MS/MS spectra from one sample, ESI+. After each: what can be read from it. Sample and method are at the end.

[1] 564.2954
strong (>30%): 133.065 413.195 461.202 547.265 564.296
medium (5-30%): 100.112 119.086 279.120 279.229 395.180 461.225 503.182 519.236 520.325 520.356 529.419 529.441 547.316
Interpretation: Tentative composition C33H42NO7+. A better scan would help confirm this. Elutes at 72 s.

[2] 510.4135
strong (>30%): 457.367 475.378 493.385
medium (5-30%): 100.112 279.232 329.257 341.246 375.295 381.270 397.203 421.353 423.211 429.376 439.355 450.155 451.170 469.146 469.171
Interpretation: Losses from the precursor: NH3 to 493.385, H2O + NH3 to 475.378. Low-mass fragments fit 100.112 C6H14N+. Elutes at 69 s.

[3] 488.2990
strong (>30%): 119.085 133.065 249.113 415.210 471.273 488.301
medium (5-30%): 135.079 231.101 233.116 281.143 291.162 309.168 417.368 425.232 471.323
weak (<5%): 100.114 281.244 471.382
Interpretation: Tentative composition C28H42NO6+. Estimated probability 0.89. Elutes at 74 s.
Peaks:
  488.301 C28H42NO6+ precursor
  471.273 C28H39O6+ loss of NH3
  425.232 C26H33O5+ loss of C2H9NO
  415.210 C24H31O6+ loss of C4H11N
  309.168 C17H25O5+
  281.143 C18H19NO2+•
  249.113 C14H17O4+
  231.101 C14H15O3+
  133.065 C9H9O+
  119.085 C9H11+

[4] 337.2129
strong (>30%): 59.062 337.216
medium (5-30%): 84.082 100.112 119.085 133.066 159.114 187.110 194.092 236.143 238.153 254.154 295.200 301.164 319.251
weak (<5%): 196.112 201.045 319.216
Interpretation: Low-mass fragments fit 100.112 C6H14N+, 84.082 C5H10N+. Elutes at 70 s.

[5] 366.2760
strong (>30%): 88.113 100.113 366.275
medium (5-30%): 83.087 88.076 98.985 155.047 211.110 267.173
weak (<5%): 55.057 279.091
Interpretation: Tentative composition C18H41NO4P+. Estimated probability 0.69. Elutes at 66 s.
Peaks:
  366.275 C18H41NO4P+ precursor
  267.173 C12H28O4P+ loss of C6H13N
  211.110 C8H20O4P+
  155.047 C4H12O4P+
  100.113 C6H14N+
  98.985 H4O4P+
  88.113 C5H14N+
  88.076 C4H10NO+

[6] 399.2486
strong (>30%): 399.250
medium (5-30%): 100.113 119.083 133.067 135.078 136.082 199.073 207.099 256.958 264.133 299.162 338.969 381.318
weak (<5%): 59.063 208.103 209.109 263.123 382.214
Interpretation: The ion is C18H40O7P+. A better scan would help confirm this. Elutes at 73 s.

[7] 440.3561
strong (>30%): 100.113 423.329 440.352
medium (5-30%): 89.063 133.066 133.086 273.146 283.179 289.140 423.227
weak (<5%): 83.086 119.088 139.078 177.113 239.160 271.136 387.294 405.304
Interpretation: Losses from the precursor: NH3 to 423.329. Low-mass fragments fit 83.086 C6H11+. Elutes at 71 s.

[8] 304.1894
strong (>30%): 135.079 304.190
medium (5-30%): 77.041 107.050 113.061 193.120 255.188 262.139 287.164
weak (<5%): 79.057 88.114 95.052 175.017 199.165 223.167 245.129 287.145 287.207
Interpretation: The ion is C18H26NO3+. A better scan would help confirm this. Elutes at 73 s.

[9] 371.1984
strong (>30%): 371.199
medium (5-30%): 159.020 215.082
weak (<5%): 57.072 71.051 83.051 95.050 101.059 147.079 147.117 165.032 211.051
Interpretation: Likely metal adduct ion. Estimated probability 0.51. Elutes at 70 s.

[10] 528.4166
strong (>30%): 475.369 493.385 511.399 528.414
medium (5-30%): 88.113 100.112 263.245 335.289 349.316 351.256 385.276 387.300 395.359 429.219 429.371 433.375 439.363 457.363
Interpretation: Low-mass fragments fit 100.112 C6H14N+, 88.113 C5H14N+. Elutes at 71 s.

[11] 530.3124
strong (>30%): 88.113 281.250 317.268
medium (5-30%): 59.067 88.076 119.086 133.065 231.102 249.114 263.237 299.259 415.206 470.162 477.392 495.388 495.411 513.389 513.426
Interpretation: Low-mass fragments fit 119.086 C9H11+, 88.113 C5H14N+, 88.076 C4H10NO+. Elutes at 71 s.

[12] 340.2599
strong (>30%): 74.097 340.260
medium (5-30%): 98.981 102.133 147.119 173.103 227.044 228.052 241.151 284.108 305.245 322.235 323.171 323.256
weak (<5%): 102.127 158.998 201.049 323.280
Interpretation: Low-mass fragments fit 74.097 C4H12N+. Elutes at 68 s.

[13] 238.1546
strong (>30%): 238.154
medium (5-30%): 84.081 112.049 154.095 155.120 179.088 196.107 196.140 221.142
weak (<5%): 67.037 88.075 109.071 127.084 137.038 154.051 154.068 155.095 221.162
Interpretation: Losses from the precursor: C3H6 to 196.107. Low-mass fragments fit 84.081 C5H10N+. Elutes at 73 s.

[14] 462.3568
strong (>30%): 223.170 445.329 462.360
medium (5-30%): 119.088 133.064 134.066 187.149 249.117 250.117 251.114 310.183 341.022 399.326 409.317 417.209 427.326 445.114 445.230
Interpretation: Tentative composition C28H48NO4+. Elutes at 73 s.

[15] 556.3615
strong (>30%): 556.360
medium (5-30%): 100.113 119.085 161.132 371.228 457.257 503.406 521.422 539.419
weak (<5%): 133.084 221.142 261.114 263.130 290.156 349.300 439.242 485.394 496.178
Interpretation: Low-mass fragments fit 161.132 C12H17+, 119.085 C9H11+, 100.113 C6H14N+. Elutes at 67 s.

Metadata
Organism: Homo sapiens
Sample: treatment: peak exercise; material: plasma; method: reversed-phase LC-MS, positive mode, QTOF; clinical group: healthy control
Title: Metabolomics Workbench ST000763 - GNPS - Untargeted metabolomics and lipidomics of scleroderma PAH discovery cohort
